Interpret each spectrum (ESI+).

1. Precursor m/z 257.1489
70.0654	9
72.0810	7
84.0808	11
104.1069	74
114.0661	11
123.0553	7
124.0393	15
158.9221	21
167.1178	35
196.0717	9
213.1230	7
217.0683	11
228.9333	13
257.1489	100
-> By mass alone: 104.1069 C5H14NO+, 84.0808 C5H10N+, 72.0810 C4H10N+, 70.0654 C4H8N+. Commonly read as 104.1069 (choline), though other structures fit. Tentative formulas, best first: C12H21N2O4+ (score 0.41, explains 59%). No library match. RT = 17 s

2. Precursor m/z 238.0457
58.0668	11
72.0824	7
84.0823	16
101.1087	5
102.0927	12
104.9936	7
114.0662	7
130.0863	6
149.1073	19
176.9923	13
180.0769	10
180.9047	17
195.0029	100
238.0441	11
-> Likely glycerol-3-phosphoethanolamine, NCCOP(=O)(O)OCC(O)CO (C5H14NO6P, [M+Na]+). RT = 16 s.
Possible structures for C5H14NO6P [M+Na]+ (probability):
  71% glycerol-3-phosphoethanolamine, NCCOP(=O)(O)OCC(O)CO
  29% something else
Assigned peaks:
  238.0441: C5H14NNaO6P+ (precursor)
  195.0029: C3H9NaO6P+
  176.9923: C3H7NaO5P+

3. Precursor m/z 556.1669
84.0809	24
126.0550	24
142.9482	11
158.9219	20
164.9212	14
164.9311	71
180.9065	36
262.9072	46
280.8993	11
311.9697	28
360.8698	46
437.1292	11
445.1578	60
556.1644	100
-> By mass alone: 84.0809 C5H10N+. Commonly read as 84.0809 (lysine or pipecolate immonium), though other structures fit. Formula: undetermined. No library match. RT = 18 s

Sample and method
Sample origin: Mus musculus
Acquired on: Q Exactive
Study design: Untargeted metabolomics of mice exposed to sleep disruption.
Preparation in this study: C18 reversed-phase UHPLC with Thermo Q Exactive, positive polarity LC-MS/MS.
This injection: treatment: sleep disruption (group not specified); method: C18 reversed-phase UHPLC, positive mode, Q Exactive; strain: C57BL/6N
Data set: ONR MouseStudy
